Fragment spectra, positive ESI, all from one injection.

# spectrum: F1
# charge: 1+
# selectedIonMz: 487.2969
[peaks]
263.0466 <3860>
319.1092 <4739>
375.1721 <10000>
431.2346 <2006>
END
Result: Tentatively CC(C)(C)c1cc2c(c(C(C)(C)C)c1)OP(=O)(O)Oc1c(cc(C(C)(C)C)cc1C(C)(C)C)C2 (C29H43O4P, [M+H]+). Confidence 0.54. RT = 395 s.
Peaks:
- 263.0466 C13H12O4P+
- 319.1092 C17H20O4P+ loss of C12H24
- 375.1721 C21H28O4P+ loss of C8H16
- 431.2346 C25H36O4P+ loss of C4H8
Possible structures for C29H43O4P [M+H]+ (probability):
- CC(C)(C)c1cc2c(c(C(C)(C)C)c1)OP(=O)(O)Oc1c(cc(C(C)(C)C)cc1C(C)(C)C)C2 0.54
- CC(C)(C)c1ccc2c(C(C)(C)C)c1Cc1c(C(C)(C)C)ccc(c1C(C)(C)C)OP(=O)(O)O2 0.04
- COP1(=O)Oc2c(cc(C(C)(C)C)cc2C(C)(C)C)-c2cc(C(C)(C)C)cc(C(C)(C)C)c2O1 0.04
- CC(C)(C)c1cc2c(c(C(C)(C)C)c1)Cc1c(cc(C(C)(C)C)cc1C(C)(C)C)OP(=O)(O)O2 0.04
- other 0.34

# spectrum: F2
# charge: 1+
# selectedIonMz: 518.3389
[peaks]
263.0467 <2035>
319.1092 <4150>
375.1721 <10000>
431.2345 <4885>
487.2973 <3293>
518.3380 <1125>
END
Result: Ranked ion formulas (unconfirmed): C30H49NO4P+, score 0.34. Mass differences fit CH5N to 487.2973. RT = 396 s

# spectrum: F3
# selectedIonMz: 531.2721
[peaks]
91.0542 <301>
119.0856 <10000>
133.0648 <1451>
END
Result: Ranked ion formulas (unconfirmed): C26H44O9P+, score 0.39; C33H39O6+, score 0.31; C25H43N2O8S+, score 0.08. Fragments with one fitting formula: 119.0856 C9H11+. RT = 398 s

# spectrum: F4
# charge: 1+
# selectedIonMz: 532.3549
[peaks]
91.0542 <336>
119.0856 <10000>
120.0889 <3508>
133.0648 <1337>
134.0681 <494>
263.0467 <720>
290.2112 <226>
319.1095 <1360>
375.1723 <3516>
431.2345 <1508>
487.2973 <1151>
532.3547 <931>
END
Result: Mass differences fit C2H7N to 487.2973. Fragments with one fitting formula: 119.0856 C9H11+. RT = 399 s

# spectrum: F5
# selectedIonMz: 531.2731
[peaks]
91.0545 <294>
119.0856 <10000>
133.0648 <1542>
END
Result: Tentative composition C31H40NaO6+. Another ion of the same compound would help confirm this. Confidence 0.67. RT = 402 s.
Peaks:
- 119.0856 C9H11+
- 133.0648 C9H9O+

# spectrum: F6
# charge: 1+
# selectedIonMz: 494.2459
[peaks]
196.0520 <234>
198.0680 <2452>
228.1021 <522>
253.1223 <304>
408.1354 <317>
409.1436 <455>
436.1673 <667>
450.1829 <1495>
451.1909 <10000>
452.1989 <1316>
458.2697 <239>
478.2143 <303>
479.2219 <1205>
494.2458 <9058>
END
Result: Tentative composition C36H32NO+. Possibly formed in the source. Confidence 0.76. RT = 403 s.
Peaks:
- 436.1673 C32H22NO+ loss of C4H10
- 450.1829 C33H24NO+ loss of C3H8
- 451.1909 C33H25NO+•
- 452.1989 C33H26NO+ loss of C3H6
- 479.2219 C35H29NO+•
- 494.2458 C36H32NO+ (precursor)

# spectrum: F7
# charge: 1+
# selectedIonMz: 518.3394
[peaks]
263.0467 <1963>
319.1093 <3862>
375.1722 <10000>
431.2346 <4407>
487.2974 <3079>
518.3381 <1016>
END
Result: Ranked ion formulas (unconfirmed): C30H49NO4P+, score 0.23. Mass differences fit CH5N to 487.2974. RT = 403 s

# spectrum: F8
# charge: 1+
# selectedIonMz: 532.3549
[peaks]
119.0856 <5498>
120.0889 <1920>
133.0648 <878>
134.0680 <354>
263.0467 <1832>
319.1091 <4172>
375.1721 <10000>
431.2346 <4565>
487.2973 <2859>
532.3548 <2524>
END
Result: Tentative composition C31H48NO6+. The selected precursor is its M+2 isotope peak. RT = 405 s

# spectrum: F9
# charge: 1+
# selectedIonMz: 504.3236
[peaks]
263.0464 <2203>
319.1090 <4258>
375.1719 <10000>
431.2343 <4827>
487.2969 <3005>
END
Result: Tentatively CC(C)(C)c1cc2c(c(C(C)(C)C)c1)OP(=O)(O)Oc1c(cc(C(C)(C)C)cc1C(C)(C)C)C2 (C29H43O4P, [M+NH4]+). Confidence 0.63. RT = 406 s.
Peaks:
- 263.0464 C13H12O4P+
- 319.1090 C17H20O4P+ loss of C12H27N
- 375.1719 C21H28O4P+ loss of C8H19N
- 431.2343 C25H36O4P+ loss of C4H11N
- 487.2969 C29H44O4P+ loss of NH3
Possible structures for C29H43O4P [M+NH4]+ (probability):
- CC(C)(C)c1cc2c(c(C(C)(C)C)c1)OP(=O)(O)Oc1c(cc(C(C)(C)C)cc1C(C)(C)C)C2 0.63
- other 0.37

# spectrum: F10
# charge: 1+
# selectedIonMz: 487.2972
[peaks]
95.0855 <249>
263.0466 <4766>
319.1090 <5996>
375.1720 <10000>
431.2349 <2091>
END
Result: Tentatively CC(C)(C)c1cc2c(c(C(C)(C)C)c1)OP(=O)(O)Oc1c(cc(C(C)(C)C)cc1C(C)(C)C)C2 (C29H43O4P, [M+H]+). Confidence 0.54. RT = 408 s.
Peaks:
- 263.0466 C13H12O4P+
- 319.1090 C17H20O4P+ loss of C12H24
- 375.1720 C21H28O4P+ loss of C8H16
- 431.2349 C25H36O4P+ loss of C4H8
Possible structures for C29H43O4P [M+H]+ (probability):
- CC(C)(C)c1cc2c(c(C(C)(C)C)c1)OP(=O)(O)Oc1c(cc(C(C)(C)C)cc1C(C)(C)C)C2 0.54
- CC(C)(C)c1ccc2c(C(C)(C)C)c1Cc1c(C(C)(C)C)ccc(c1C(C)(C)C)OP(=O)(O)O2 0.04
- COP1(=O)Oc2c(cc(C(C)(C)C)cc2C(C)(C)C)-c2cc(C(C)(C)C)cc(C(C)(C)C)c2O1 0.04
- CC(C)(C)c1cc2c(c(C(C)(C)C)c1)Cc1c(cc(C(C)(C)C)cc1C(C)(C)C)OP(=O)(O)O2 0.04
- other 0.34

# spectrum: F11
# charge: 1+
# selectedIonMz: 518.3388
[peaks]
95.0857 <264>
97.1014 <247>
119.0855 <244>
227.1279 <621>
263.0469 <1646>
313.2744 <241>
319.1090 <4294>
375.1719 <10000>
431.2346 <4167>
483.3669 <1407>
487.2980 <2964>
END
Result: Ranked ion formulas (unconfirmed): C30H49NO4P+, score 0.51. If right, neutral C30H48NO4P, [M+H]+. Assuming C30H49NO4P+: fragment formulas: 487.2980 C29H44O4P+, 431.2346 C25H36O4P+, 375.1719 C21H28O4P+, 319.1090 C17H20O4P+, 263.0469 C13H12O4P+. Mass differences fit CH5N to 487.2980. RT = 410 s

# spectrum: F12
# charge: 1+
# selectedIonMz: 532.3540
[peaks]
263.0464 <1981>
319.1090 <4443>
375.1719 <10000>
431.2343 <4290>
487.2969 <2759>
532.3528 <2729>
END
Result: Tentative composition C31H48NO6+. The selected precursor is its M+2 isotope peak. RT = 411 s

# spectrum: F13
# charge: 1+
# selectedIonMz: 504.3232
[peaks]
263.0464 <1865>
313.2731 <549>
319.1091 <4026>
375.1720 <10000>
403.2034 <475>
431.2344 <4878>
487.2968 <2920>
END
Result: Tentatively CC(C)(C)c1cc2c(c(C(C)(C)C)c1)OP(=O)(O)Oc1c(cc(C(C)(C)C)cc1C(C)(C)C)C2 (C29H43O4P, [M+NH4]+). Confidence 0.63. RT = 412 s.
Peaks:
- 263.0464 C13H12O4P+
- 319.1091 C17H20O4P+ loss of C12H27N
- 375.1720 C21H28O4P+ loss of C8H19N
- 403.2034 C23H32O4P+ loss of C6H15N
- 431.2344 C25H36O4P+ loss of C4H11N
- 487.2968 C29H44O4P+ loss of NH3
Possible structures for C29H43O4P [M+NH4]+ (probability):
- CC(C)(C)c1cc2c(c(C(C)(C)C)c1)OP(=O)(O)Oc1c(cc(C(C)(C)C)cc1C(C)(C)C)C2 0.63
- other 0.37

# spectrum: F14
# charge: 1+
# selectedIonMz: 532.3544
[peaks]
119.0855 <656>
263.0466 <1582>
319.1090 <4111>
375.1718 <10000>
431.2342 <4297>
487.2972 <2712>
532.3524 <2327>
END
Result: Tentative composition C31H48NO6+. The selected precursor is its M+2 isotope peak. RT = 417 s

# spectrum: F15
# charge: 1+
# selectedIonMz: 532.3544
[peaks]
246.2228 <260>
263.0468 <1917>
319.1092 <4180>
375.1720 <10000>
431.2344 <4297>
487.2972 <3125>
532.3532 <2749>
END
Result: Ranked ion formulas (unconfirmed): C31H51NO4P+, score 0.40. Mass differences fit C2H7N to 487.2972. RT = 423 s

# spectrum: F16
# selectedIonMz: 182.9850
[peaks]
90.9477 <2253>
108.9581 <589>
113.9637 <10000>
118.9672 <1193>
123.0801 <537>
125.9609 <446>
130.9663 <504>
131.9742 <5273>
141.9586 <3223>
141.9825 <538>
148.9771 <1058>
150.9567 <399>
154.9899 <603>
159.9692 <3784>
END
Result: Reads as inorganic or metal-containing ion. Confidence 0.80. RT = 423 s

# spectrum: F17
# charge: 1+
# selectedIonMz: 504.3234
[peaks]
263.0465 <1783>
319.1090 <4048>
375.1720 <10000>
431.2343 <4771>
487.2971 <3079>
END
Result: Tentatively CC(C)(C)c1cc2c(c(C(C)(C)C)c1)OP(=O)(O)Oc1c(cc(C(C)(C)C)cc1C(C)(C)C)C2 (C29H43O4P, [M+NH4]+). Confidence 0.63. RT = 428 s.
Peaks:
- 263.0465 C13H12O4P+
- 319.1090 C17H20O4P+ loss of C12H27N
- 375.1720 C21H28O4P+ loss of C8H19N
- 431.2343 C25H36O4P+ loss of C4H11N
- 487.2971 C29H44O4P+ loss of NH3
Possible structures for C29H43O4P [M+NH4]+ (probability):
- CC(C)(C)c1cc2c(c(C(C)(C)C)c1)OP(=O)(O)Oc1c(cc(C(C)(C)C)cc1C(C)(C)C)C2 0.63
- other 0.37

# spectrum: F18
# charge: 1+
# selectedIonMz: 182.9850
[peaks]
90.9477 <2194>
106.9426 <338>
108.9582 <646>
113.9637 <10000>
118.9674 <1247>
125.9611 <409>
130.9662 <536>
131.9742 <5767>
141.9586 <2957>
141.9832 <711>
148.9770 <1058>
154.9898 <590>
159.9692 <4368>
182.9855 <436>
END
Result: Reads as inorganic or metal-containing ion. Confidence 0.80. RT = 429 s

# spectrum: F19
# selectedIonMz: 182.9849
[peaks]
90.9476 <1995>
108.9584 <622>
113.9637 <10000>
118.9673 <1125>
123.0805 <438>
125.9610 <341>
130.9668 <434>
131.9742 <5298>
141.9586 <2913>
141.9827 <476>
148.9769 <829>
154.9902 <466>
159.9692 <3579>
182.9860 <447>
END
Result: Reads as inorganic or metal-containing ion. Confidence 0.80. RT = 435 s

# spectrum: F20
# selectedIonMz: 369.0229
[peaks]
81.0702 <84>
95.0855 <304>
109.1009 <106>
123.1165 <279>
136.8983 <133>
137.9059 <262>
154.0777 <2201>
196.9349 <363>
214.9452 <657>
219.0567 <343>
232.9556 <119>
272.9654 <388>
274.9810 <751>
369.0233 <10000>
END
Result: Reads as inorganic or metal-containing ion. Confidence 0.80. RT = 439 s

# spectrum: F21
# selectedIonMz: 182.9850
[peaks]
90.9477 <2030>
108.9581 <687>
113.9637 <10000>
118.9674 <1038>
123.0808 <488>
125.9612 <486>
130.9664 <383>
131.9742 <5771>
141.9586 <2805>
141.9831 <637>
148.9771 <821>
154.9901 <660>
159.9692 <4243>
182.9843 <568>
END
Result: Reads as inorganic or metal-containing ion. Confidence 0.80. RT = 441 s

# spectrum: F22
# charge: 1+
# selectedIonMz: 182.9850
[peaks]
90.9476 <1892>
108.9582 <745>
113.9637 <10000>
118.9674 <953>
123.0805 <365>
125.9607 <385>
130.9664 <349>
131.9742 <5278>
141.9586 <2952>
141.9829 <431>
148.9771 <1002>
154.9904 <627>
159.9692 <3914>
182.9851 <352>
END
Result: Reads as iron adduct ion (FeC5H7N2O2+). Confidence 0.91. RT = 446 s

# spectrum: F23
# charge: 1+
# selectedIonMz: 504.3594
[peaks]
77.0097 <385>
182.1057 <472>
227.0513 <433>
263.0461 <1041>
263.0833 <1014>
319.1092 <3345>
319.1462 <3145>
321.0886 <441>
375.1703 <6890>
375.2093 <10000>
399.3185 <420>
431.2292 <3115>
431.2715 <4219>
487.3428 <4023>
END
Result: Composition C30H51NO3P+; not identified further. Another ion of the same compound would help confirm this. Much of the strong signal is not assigned to this ion. RT = 448 s

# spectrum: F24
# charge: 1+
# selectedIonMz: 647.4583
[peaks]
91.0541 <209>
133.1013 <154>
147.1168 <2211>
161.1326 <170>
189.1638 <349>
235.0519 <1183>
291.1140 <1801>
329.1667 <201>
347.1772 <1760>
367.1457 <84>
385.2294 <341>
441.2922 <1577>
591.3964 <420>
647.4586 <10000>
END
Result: Tentatively Irgafos 168, CC(C)(C)c1ccc(OP(Oc2ccc(C(C)(C)C)cc2C(C)(C)C)Oc2ccc(C(C)(C)C)cc2C(C)(C)C)c(C(C)(C)C)c1 (C42H63O3P, [M+H]+). Likely class: Benzene and substituted derivatives. Confidence 0.62. RT = 451 s.
Peaks:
- 91.0541 C7H7+
- 133.1013 C10H13+
- 147.1168 C11H15+
- 161.1326 C12H17+
- 189.1638 C14H21+
- 235.0519 C12H12O3P+
- 291.1140 C16H20O3P+
- 347.1772 C20H28O3P+
- 591.3964 C38H56O3P+ loss of C4H8
- 647.4586 C42H64O3P+ (precursor)
Possible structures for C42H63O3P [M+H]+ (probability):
- Irgafos 168, CC(C)(C)c1ccc(OP(Oc2ccc(C(C)(C)C)cc2C(C)(C)C)Oc2ccc(C(C)(C)C)cc2C(C)(C)C)c(C(C)(C)C)c1 0.62
- tris(3,5-ditert-butylphenyl) phosphite, CC(C)(C)c1cc(OP(Oc2cc(C(C)(C)C)cc(C(C)(C)C)c2)Oc2cc(C(C)(C)C)cc(C(C)(C)C)c2)cc(C(C)(C)C)c1 0.04
- other 0.34

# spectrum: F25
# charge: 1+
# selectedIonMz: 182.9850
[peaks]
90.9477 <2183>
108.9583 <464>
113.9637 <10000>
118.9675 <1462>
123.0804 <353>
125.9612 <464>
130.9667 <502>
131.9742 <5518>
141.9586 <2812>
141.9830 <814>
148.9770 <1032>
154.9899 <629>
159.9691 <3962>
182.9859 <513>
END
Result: Reads as inorganic or metal-containing ion. Confidence 0.80. RT = 451 s

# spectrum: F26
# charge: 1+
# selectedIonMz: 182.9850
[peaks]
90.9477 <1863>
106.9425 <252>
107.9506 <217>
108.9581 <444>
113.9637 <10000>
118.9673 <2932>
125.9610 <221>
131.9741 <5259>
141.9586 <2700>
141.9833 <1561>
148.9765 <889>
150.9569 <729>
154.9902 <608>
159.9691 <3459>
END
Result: Reads as iron adduct ion (FeC5H7N2O2+). This scan alone may not settle the call. Confidence 0.89. RT = 456 s

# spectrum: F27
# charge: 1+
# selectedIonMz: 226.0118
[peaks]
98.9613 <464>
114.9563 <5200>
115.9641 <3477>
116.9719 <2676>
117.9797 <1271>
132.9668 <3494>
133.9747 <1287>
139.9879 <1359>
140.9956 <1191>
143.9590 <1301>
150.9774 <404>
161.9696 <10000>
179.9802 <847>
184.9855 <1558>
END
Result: Reads as inorganic or metal-containing ion. Confidence 0.80. RT = 461 s

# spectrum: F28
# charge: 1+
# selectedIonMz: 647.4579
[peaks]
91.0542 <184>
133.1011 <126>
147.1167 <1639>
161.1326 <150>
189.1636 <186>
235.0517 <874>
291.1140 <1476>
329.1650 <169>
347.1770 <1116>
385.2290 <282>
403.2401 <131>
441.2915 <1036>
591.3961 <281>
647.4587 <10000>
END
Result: Tentatively Irgafos 168, CC(C)(C)c1ccc(OP(Oc2ccc(C(C)(C)C)cc2C(C)(C)C)Oc2ccc(C(C)(C)C)cc2C(C)(C)C)c(C(C)(C)C)c1 (C42H63O3P, [M+H]+). Confidence 0.62. RT = 461 s.
Peaks:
- 91.0542 C7H7+
- 133.1011 C10H13+
- 147.1167 C11H15+
- 161.1326 C12H17+
- 189.1636 C14H21+
- 235.0517 C12H12O3P+
- 291.1140 C16H20O3P+
- 347.1770 C20H28O3P+
- 403.2401 C24H36O3P+
- 591.3961 C38H56O3P+ loss of C4H8
- 647.4587 C42H64O3P+ (precursor)
Possible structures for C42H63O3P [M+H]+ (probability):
- Irgafos 168, CC(C)(C)c1ccc(OP(Oc2ccc(C(C)(C)C)cc2C(C)(C)C)Oc2ccc(C(C)(C)C)cc2C(C)(C)C)c(C(C)(C)C)c1 0.62
- tris(3,5-ditert-butylphenyl) phosphite, CC(C)(C)c1cc(OP(Oc2cc(C(C)(C)C)cc(C(C)(C)C)c2)Oc2cc(C(C)(C)C)cc(C(C)(C)C)c2)cc(C(C)(C)C)c1 0.04
- other 0.34

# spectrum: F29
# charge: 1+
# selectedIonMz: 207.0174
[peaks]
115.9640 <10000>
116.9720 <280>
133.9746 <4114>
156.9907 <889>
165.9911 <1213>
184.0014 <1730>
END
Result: Reads as inorganic or metal-containing ion. This scan alone may not settle the call. Confidence 0.78. RT = 462 s

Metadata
Species: Homo sapiens
Mass spectrometer: Q Exactive
Preparation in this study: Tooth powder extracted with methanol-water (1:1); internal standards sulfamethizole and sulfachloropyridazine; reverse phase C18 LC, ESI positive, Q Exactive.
Material: tooth powder
Clinical group: no disease reported
Extract: methanol-water (1:1)
Method: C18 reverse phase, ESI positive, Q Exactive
Dataset: phase2 1000 teeth
MassIVE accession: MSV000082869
